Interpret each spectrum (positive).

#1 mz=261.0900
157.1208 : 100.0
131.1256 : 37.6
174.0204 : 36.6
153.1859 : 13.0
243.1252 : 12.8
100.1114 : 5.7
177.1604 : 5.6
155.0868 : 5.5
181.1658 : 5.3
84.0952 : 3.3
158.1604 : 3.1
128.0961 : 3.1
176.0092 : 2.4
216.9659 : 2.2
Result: Composition C8H18N2NaO4S+; not identified further. A better scan would help confirm this. Retention time: 1.8 min.

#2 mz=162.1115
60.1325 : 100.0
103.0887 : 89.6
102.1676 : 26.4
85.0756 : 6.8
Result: Best ion formula, uncertain: C7H16NO3+. A better scan would help confirm this. Some main peaks are unassigned, so the spectrum may be mixed. Retention time: 1.9 min.

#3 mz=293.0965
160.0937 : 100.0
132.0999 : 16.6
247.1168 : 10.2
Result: Composition C10H17N2O8+; not identified further. A better scan would help confirm this. Some main peaks are unassigned, so the spectrum may be mixed. Retention time: 2.0 min.

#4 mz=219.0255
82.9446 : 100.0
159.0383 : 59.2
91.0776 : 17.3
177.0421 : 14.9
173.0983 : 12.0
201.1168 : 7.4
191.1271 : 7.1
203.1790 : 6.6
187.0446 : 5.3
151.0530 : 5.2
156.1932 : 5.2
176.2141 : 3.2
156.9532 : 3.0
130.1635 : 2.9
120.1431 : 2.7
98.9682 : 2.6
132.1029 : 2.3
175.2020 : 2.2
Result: Reads as inorganic or metal-containing ion. A better scan would help confirm this. Retention time: 2.0 min.

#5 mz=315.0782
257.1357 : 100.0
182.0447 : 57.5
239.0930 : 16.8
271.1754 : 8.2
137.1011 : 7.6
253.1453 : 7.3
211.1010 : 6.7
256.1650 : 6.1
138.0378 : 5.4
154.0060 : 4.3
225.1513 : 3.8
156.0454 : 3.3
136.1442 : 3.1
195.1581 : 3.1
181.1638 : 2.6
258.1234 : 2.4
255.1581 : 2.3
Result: Best ion formula, uncertain: C10H16N2NaO8+. Some main peaks are unassigned, so the spectrum may be mixed. Retention time: 2.1 min.

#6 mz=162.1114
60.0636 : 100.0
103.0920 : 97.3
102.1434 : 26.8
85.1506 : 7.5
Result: Composition C7H16NO3+; not identified further. A better scan would help confirm this. Some main peaks are unassigned, so the spectrum may be mixed. Retention time: 2.1 min.

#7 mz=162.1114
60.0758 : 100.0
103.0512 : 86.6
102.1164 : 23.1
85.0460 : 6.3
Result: Best ion formula, uncertain: C7H16NO3+. A better scan would help confirm this. Some main peaks are unassigned, so the spectrum may be mixed. Retention time: 2.1 min.

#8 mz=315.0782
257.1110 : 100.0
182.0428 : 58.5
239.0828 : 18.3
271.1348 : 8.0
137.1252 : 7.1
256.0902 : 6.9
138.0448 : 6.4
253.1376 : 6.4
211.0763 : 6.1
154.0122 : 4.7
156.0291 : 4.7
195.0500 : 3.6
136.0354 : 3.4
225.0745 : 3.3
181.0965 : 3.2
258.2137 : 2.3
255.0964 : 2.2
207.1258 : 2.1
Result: Composition C10H16N2NaO8+; not identified further. A better scan would help confirm this. Some main peaks are unassigned, so the spectrum may be mixed. Retention time: 2.8 min.

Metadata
Sample origin: Homo sapiens
Instrument: LTQ Orbitrap Velos (Thermo Scientific)
Material: maternal plasma
Dataset: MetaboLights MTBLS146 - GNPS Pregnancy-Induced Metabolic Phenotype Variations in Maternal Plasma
Keywords: Homo sapiens
